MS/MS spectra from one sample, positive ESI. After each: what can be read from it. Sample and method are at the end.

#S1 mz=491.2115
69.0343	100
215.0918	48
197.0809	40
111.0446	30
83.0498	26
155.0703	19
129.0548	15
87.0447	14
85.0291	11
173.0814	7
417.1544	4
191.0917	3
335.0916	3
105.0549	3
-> Ion C22H35O12+, likely [M+H]+ of C22H34O12; structure open. Eluted at 384 s.
Assigned peaks: m/z 69.0343 C4H5O+ | m/z 83.0498 C5H7O+ | m/z 85.0291 C4H5O2+ | m/z 87.0447 C4H7O2+ | m/z 111.0446 C6H7O2+ | m/z 129.0548 C6H9O3+ | m/z 155.0703 C8H11O3+ | m/z 173.0814 C8H13O4+ | m/z 197.0809 C10H13O4+ | m/z 215.0918 C10H15O5+

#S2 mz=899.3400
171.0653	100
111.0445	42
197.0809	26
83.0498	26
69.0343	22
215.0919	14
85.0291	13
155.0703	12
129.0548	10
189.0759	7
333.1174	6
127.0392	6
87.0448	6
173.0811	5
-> Low-mass fragments fit 171.0653 C8H11O4+, 155.0703 C8H11O3+, 129.0548 C6H9O3+, 127.0392 C6H7O3+, 111.0445 C6H7O2+, 83.0498 C5H7O+. Eluted at 398 s.

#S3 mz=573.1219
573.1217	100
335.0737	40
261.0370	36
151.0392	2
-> Ion C25H26NaO14+, likely [M+Na]+ of C25H26O14; structure open. Eluted at 319 s.
Assigned peaks: m/z 151.0392 C8H7O3+ | m/z 261.0370 C11H10NaO6+ | m/z 335.0737 C14H16NaO8+ | m/z 573.1217 precursor

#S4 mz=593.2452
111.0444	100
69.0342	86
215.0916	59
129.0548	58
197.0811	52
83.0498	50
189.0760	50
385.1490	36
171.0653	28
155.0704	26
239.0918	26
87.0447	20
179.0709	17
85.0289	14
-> Ion formula probably C26H41O15+. Eluted at 395 s.
Assigned peaks: m/z 69.0342 C4H5O+ | m/z 83.0498 C5H7O+ | m/z 85.0289 C4H5O2+ | m/z 87.0447 C4H7O2+ | m/z 111.0444 C6H7O2+ | m/z 129.0548 C6H9O3+ | m/z 155.0704 C8H11O3+ | m/z 171.0653 C8H11O4+ | m/z 179.0709 C10H11O3+ | m/z 189.0760 C8H13O5+ | m/z 197.0811 C10H13O4+ | m/z 215.0916 C10H15O5+ | m/z 239.0918 C12H15O5+ | m/z 385.1490 C18H25O9+

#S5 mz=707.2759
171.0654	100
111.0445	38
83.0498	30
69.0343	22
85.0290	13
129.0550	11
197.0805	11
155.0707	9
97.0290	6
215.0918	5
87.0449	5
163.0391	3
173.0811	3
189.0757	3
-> Tentative formulas, best first: C31H47O18+ (score 0.88, explains 78%). Top candidate: [M+H]+ of C31H46O18. Under C31H47O18+: fragments: 215.0918 C10H15O5+, 197.0805 C10H13O4+, 171.0654 C8H11O4+, 155.0707 C8H11O3+, 129.0550 C6H9O3+, 111.0445 C6H7O2+, 97.0290 C5H5O2+, 87.0449 C4H7O2+, 85.0290 C4H5O2+, 83.0498 C5H7O+, 69.0343 C4H5O+. Eluted at 399 s.

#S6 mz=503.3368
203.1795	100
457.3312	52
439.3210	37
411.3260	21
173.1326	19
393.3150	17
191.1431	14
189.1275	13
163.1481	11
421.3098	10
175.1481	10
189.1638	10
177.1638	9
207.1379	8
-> [M+H]+ of C30H46O6; probably Medicagenic acid, CC1(C)CCC2(C(=O)O)CCC3(C)C(=CCC4C5(C)CC(O)C(O)C(C)(C(=O)O)C5CCC43C)C2C1 or a near isomer. Eluted at 318 s.
Possible structures for C30H46O6 [M+H]+ (probability): Medicagenic acid, CC1(C)CCC2(C(=O)O)CCC3(C)C(=CCC4C5(C)CC(O)C(O)C(C)(C(=O)O)C5CCC43C)C2C1 (0.42) | not listed (0.58)
Assigned peaks: m/z 163.1481 C12H19+ | m/z 173.1326 C13H17+ | m/z 175.1481 C13H19+ | m/z 177.1638 C13H21+ | m/z 189.1275 C13H17O+ | m/z 189.1638 C14H21+ | m/z 191.1431 C13H19O+ | m/z 203.1795 C15H23+ | m/z 207.1379 C13H19O2+ | m/z 393.3150 C28H41O+ | m/z 411.3260 C28H43O2+ | m/z 421.3098 C29H41O2+ | m/z 439.3210 C29H43O3+ | m/z 457.3312 C29H45O4+

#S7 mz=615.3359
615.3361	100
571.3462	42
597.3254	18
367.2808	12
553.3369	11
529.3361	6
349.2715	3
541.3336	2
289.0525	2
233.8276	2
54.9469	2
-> Ion C29H52NaO12+, likely [M+Na]+ of C29H52O12; structure open. Eluted at 358 s.
Assigned peaks: m/z 289.0525 C9H14NaO9+ | m/z 349.2715 C20H38NaO3+ | m/z 529.3361 C26H50NaO9+ | m/z 553.3369 C28H50NaO9+ | m/z 571.3462 C28H52NaO10+ | m/z 597.3254 C29H50NaO11+ | m/z 615.3361 precursor

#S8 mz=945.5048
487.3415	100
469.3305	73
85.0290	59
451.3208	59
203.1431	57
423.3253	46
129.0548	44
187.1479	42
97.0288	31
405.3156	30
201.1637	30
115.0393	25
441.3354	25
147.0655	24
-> Ion formula probably C47H77O19+. Eluted at 315 s.
Assigned peaks: m/z 85.0290 C4H5O2+ | m/z 97.0288 C5H5O2+ | m/z 115.0393 C5H7O3+ | m/z 129.0548 C6H9O3+ | m/z 147.0655 C6H11O4+ | m/z 187.1479 C14H19+ | m/z 201.1637 C15H21+ | m/z 203.1431 C14H19O+ | m/z 405.3156 C29H41O+ | m/z 423.3253 C29H43O2+ | m/z 451.3208 C30H43O3+ | m/z 487.3415 C30H47O5+

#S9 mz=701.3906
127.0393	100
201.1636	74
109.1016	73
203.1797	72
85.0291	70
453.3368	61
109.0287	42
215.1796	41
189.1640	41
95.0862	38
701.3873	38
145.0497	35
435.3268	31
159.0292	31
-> Ion formula probably C39H57O11+. This scan alone may not settle the call. Eluted at 343 s.
Assigned peaks: m/z 85.0291 C4H5O2+ | m/z 95.0862 C7H11+ | m/z 109.0287 C6H5O2+ | m/z 109.1016 C8H13+ | m/z 127.0393 C6H7O3+ | m/z 145.0497 C6H9O4+ | m/z 159.0292 C6H7O5+ | m/z 189.1640 C14H21+ | m/z 201.1636 C15H21+ | m/z 203.1797 C15H23+ | m/z 215.1796 C16H23+ | m/z 435.3268 C30H43O2+ | m/z 453.3368 C30H45O3+ | m/z 701.3873 precursor

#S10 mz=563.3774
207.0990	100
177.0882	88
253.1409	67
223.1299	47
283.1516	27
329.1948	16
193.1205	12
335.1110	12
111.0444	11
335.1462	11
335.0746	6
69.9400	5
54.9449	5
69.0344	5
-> Ion formula probably C33H53O7+. The selected precursor is its M+2 isotope peak. Eluted at 380 s.

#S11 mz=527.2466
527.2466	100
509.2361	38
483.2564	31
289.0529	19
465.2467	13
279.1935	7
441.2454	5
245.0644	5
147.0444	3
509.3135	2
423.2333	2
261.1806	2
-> Ion C24H40NaO11+, likely [M+Na]+ of C24H40O11; structure open. Eluted at 323 s.
Assigned peaks: m/z 147.0444 C9H7O2+ | m/z 245.0644 C8H14NaO7+ | m/z 279.1935 C15H28NaO3+ | m/z 289.0529 C9H14NaO9+ | m/z 441.2454 C21H38NaO8+ | m/z 465.2467 C23H38NaO8+ | m/z 483.2564 C23H40NaO9+ | m/z 509.2361 C24H38NaO10+ | m/z 527.2466 precursor

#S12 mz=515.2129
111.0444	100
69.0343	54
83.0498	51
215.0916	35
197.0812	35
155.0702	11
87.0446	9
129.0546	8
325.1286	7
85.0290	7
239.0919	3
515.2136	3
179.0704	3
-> Ion formula probably C24H35O12+. Eluted at 396 s.
Assigned peaks: m/z 69.0343 C4H5O+ | m/z 83.0498 C5H7O+ | m/z 85.0290 C4H5O2+ | m/z 87.0446 C4H7O2+ | m/z 111.0444 C6H7O2+ | m/z 129.0546 C6H9O3+ | m/z 155.0702 C8H11O3+ | m/z 197.0812 C10H13O4+ | m/z 215.0916 C10H15O5+ | m/z 325.1286 C16H21O7+ | m/z 515.2136 precursor

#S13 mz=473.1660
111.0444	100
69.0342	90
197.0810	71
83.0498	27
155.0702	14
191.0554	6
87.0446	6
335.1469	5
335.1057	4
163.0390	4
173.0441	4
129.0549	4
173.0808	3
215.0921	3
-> Ion formula probably C21H29O12+. This ion alone may not settle the call. Eluted at 400 s.
Assigned peaks: m/z 69.0342 C4H5O+ | m/z 83.0498 C5H7O+ | m/z 87.0446 C4H7O2+ | m/z 111.0444 C6H7O2+ | m/z 155.0702 C8H11O3+ | m/z 191.0554 C7H11O6+ | m/z 197.0810 C10H13O4+

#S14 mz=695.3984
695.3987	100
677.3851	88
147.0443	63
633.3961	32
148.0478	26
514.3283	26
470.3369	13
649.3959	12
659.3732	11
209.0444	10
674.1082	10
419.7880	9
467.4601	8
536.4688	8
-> Ion formula probably C35H60NaO12+. Eluted at 353 s.

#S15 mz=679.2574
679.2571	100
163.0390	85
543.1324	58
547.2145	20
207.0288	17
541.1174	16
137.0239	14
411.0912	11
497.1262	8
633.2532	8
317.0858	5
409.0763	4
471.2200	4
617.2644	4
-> Neutral losses: C5H8O4 to 547.2145. Tentative formulas, best first: C31H44NaO15+ (score 0.78, explains 86%). Top candidate: [M+Na]+ of C31H44O15. Under C31H44NaO15+: peaks explained: 633.2532 C30H42NaO13+, 547.2145 C26H36NaO11+, 543.1324 C21H28NaO15+, 541.1174 C21H26NaO15+, 497.1262 C20H26NaO13+, 471.2200 C21H36NaO10+, 411.0912 C16H20NaO11+, 409.0763 C18H17O11+, 317.0858 C11H18NaO9+, 207.0288 C10H7O5+, 163.0390 C9H7O3+, 137.0239 C7H5O3+. Eluted at 358 s.

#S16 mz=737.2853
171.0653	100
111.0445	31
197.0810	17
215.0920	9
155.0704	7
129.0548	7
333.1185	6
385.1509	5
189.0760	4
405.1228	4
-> Low-mass fragments fit 171.0653 C8H11O4+, 155.0704 C8H11O3+, 129.0548 C6H9O3+, 111.0445 C6H7O2+. Tentative formulas, best first: C37H45N4O10S+ (score 0.13, explains 100%). Eluted at 399 s.

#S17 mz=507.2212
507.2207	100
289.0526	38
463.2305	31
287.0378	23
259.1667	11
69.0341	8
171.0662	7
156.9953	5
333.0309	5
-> Ion C24H36NaO10+, likely [M+Na]+ of C24H36O10; structure open. Eluted at 378 s.
Assigned peaks: m/z 69.0341 C4H5O+ | m/z 171.0662 C8H11O4+ | m/z 259.1667 C15H24NaO2+ | m/z 287.0378 C9H12NaO9+ | m/z 289.0526 C9H14NaO9+ | m/z 463.2305 C23H36NaO8+ | m/z 507.2207 precursor

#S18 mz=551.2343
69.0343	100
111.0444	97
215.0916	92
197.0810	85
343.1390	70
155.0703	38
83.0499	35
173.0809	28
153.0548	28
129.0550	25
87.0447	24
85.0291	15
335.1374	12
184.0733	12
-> Ion C24H39O14+, likely [M+H]+ of C24H38O14; structure open. Eluted at 403 s.
Possible structures for C24H38O14 [M+H]+ (probability): CC(O)CC(=O)OC(C)CC(=O)OC(C)CC(=O)OC(C)CC(=O)OC(CO)CC(=O)OC(C)CC(=O)O (in silico) (0.05) | CC(=O)CC(=O)OC(C)CC(=O)OCC(OC(=O)CC(C)O)C(COC(=O)CC(C)O)OC(=O)CC(C)O (0.04) | CC(O)CC(=O)OC(C)CC(=O)OC(C)CC(=O)OC(C)CC(=O)OC(C)CC(=O)OC(CO)CC(=O)O (in silico) (0.03) | CC(=O)CC(=O)OC(C)CC(=O)OC(COC(=O)CC(C)O)C(COC(=O)CC(C)O)OC(=O)CC(C)O (0.03) | not listed (0.85)
Assigned peaks: m/z 69.0343 C4H5O+ | m/z 83.0499 C5H7O+ | m/z 85.0291 C4H5O2+ | m/z 87.0447 C4H7O2+ | m/z 111.0444 C6H7O2+ | m/z 129.0550 C6H9O3+ | m/z 153.0548 C8H9O3+ | m/z 155.0703 C8H11O3+ | m/z 173.0809 C8H13O4+ | m/z 184.0733 C9H12O4+• | m/z 197.0810 C10H13O4+ | m/z 215.0916 C10H15O5+ | m/z 343.1390 C16H23O8+

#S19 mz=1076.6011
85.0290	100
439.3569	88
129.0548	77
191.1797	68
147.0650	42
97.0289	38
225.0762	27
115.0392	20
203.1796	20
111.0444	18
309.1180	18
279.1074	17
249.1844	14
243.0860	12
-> Tentatively CC1OC(OC2C(OC3C(OC4CCC5(C)C(CCC6(C)C5CC=C5C7CC(C)(C)CCC7(C(=O)OC7OC(CO)C(O)C(O)C7O)CCC56C)C4(C)C)OCC(O)C3O)OC(CO)C(O)C2O)C(O)C(O)C1O or a related isomer (C53H86O21, [M+NH4]+). Eluted at 340 s.
Assigned peaks: m/z 85.0290 C4H5O2+ | m/z 97.0289 C5H5O2+ | m/z 111.0444 C6H7O2+ | m/z 115.0392 C5H7O3+ | m/z 129.0548 C6H9O3+ | m/z 147.0650 C6H11O4+ | m/z 191.1797 C14H23+ | m/z 203.1796 C15H23+ | m/z 225.0762 C11H13O5+ | m/z 243.0860 C11H15O6+ | m/z 249.1844 C16H25O2+ | m/z 279.1074 C11H19O8+ | m/z 309.1180 C12H21O9+ | m/z 439.3569 C30H47O2+

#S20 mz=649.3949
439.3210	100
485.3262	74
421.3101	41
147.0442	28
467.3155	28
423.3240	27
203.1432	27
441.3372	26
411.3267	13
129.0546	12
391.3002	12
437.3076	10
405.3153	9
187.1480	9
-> Ion C36H57O10+, likely [M+H]+ of C36H56O10; structure open. Eluted at 316 s.
Assigned peaks: m/z 129.0546 C6H9O3+ | m/z 147.0442 C9H7O2+ | m/z 187.1480 C14H19+ | m/z 203.1432 C14H19O+ | m/z 391.3002 C28H39O+ | m/z 405.3153 C29H41O+ | m/z 411.3267 C28H43O2+ | m/z 421.3101 C29H41O2+ | m/z 439.3210 C29H43O3+ | m/z 441.3372 C29H45O3+ | m/z 467.3155 C30H43O4+ | m/z 485.3262 C30H45O5+

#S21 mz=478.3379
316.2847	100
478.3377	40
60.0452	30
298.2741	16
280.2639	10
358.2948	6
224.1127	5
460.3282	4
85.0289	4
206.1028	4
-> Tentatively the lipid HexCer 18:0;O2 (C24H47NO8, [M+H]+). Eluted at 389 s.
Assigned peaks: m/z 60.0452 C2H6NO+ | m/z 85.0289 C4H5O2+ | m/z 224.1127 C8H18NO6+ | m/z 280.2639 C18H34NO+ | m/z 298.2741 C18H36NO2+ | m/z 316.2847 C18H38NO3+ | m/z 358.2948 C20H40NO4+ | m/z 460.3282 C24H46NO7+ | m/z 478.3377 precursor

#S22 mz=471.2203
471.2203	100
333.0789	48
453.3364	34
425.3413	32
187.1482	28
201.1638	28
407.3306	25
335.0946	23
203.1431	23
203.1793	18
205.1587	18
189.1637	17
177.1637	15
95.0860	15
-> Ion C21H36NaO10+, likely [M+Na]+ of C21H36O10; structure open. This scan alone may not settle the call. Eluted at 321 s.
Possible structures for C21H36O10 [M+Na]+ (probability): C=CC(C)(CCC=C(C)C)OC1OC(COC2OC(CO)C(O)C2O)C(O)C(O)C1O (0.19) | Linalyl beta-vicianoside, C=CC(C)(CCC=C(C)C)OC1OC(COC2OCC(O)C(O)C2O)C(O)C(O)C1O (0.14) | not listed (0.67)
Assigned peaks: m/z 95.0860 C7H11+ | m/z 177.1637 C13H21+ | m/z 187.1482 C14H19+ | m/z 189.1637 C14H21+ | m/z 201.1638 C15H21+ | m/z 203.1431 C14H19O+ | m/z 203.1793 C15H23+ | m/z 205.1587 C14H21O+ | m/z 333.0789 C11H18NaO10+ | m/z 335.0946 C11H20NaO10+ | m/z 471.2203 precursor

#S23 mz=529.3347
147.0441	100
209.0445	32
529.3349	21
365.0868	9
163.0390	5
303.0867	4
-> Tentative formulas, best first: C26H50NaO9+ (score 0.41, explains 80%). Eluted at 332 s.

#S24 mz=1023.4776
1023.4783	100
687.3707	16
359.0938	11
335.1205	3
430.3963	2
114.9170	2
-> Ion formula probably C49H76NaO21+. Eluted at 338 s.

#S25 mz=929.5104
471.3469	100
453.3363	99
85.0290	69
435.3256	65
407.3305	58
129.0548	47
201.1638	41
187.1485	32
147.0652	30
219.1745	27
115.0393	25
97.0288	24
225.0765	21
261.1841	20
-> Tentatively CC1OC(OC2C(OC(=O)C34CCC(C)(C)CC3C3=CCC5C6(C)CC(O)C(OC7OCC(O)C(O)C7O)C(C)(CO)C6CCC5(C)C3(C)CC4)OC(CO)C(O)C2O)C(O)C(O)C1O or a related isomer (C47H76O18, [M+H]+). Class: Prenol lipids. Eluted at 330 s.
Assigned peaks: m/z 85.0290 C4H5O2+ | m/z 97.0288 C5H5O2+ | m/z 115.0393 C5H7O3+ | m/z 129.0548 C6H9O3+ | m/z 147.0652 C6H11O4+ | m/z 187.1485 C14H19+ | m/z 201.1638 C15H21+ | m/z 219.1745 C15H23O+ | m/z 225.0765 C11H13O5+ | m/z 407.3305 C29H43O+ | m/z 435.3256 C30H43O2+ | m/z 453.3363 C30H45O3+ | m/z 471.3469 C30H47O4+

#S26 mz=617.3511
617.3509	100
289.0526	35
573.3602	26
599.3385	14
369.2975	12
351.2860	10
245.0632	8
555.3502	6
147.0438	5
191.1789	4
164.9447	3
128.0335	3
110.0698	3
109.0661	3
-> Ion C29H54NaO12+, likely [M+Na]+ of C29H54O12; structure open. Eluted at 336 s.
Assigned peaks: m/z 147.0438 C9H7O2+ | m/z 191.1789 C14H23+ | m/z 245.0632 C8H14NaO7+ | m/z 289.0526 C9H14NaO9+ | m/z 369.2975 C20H42NaO4+ | m/z 555.3502 C28H52NaO9+ | m/z 573.3602 C28H54NaO10+ | m/z 617.3509 precursor

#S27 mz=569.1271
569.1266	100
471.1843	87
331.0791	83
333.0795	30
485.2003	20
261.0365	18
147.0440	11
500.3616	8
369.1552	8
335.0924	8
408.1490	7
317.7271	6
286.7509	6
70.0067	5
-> Ion formula C26H26NaO13+; adduct and structure open. This scan alone may not settle the call. Eluted at 345 s.
Assigned peaks: m/z 147.0440 C9H7O2+ | m/z 261.0365 C11H10NaO6+ | m/z 331.0791 C15H16NaO7+ | m/z 333.0795 C11H18NaO10+ | m/z 335.0924 C20H15O5+ | m/z 569.1266 precursor

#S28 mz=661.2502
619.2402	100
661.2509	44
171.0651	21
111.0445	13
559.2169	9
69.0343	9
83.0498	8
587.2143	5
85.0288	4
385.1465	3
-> Ion C33H41O14+, likely [M+H]+ of C33H40O14; structure open. This scan alone may not settle the call. Eluted at 382 s.
Assigned peaks: m/z 69.0343 C4H5O+ | m/z 83.0498 C5H7O+ | m/z 111.0445 C6H7O2+ | m/z 171.0651 C8H11O4+ | m/z 559.2169 C29H35O11+ | m/z 587.2143 C30H35O12+ | m/z 619.2402 C31H39O13+ | m/z 661.2509 precursor

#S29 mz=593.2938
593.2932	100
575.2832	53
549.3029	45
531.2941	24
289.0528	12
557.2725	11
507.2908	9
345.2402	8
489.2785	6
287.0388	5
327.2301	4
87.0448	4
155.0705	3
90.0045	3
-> [M+Na]+ of C29H46O11; probably C=C1C(OC2OC(CO)C(O)C(O)C2O)CC2C(C)(C)C(O)CCC2(C)C1CCC(C)=CCOC(=O)CC(=O)O or a near isomer. Eluted at 369 s.
Possible structures for C29H46O11 [M+Na]+ (probability): C=C1C(OC2OC(CO)C(O)C(O)C2O)CC2C(C)(C)C(O)CCC2(C)C1CCC(C)=CCOC(=O)CC(=O)O (0.29) | C=C1C(OC2OC(COC(=O)CC(=O)O)C(O)C(O)C2O)CC2C(C)(C)C(O)CCC2(C)C1CCC(C)=CCO (0.11) | not listed (0.60)
Assigned peaks: m/z 87.0448 C4H7O2+ | m/z 155.0705 C8H11O3+ | m/z 287.0388 C9H12NaO9+ | m/z 289.0528 C9H14NaO9+ | m/z 327.2301 C20H32NaO2+ | m/z 345.2402 C20H34NaO3+ | m/z 531.2941 C28H44NaO8+ | m/z 549.3029 C28H46NaO9+ | m/z 575.2832 C29H44NaO10+ | m/z 593.2932 precursor

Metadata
Organism: Euthamia graminifolia
Mass spectrometer: Orbitrap Fusion
Sample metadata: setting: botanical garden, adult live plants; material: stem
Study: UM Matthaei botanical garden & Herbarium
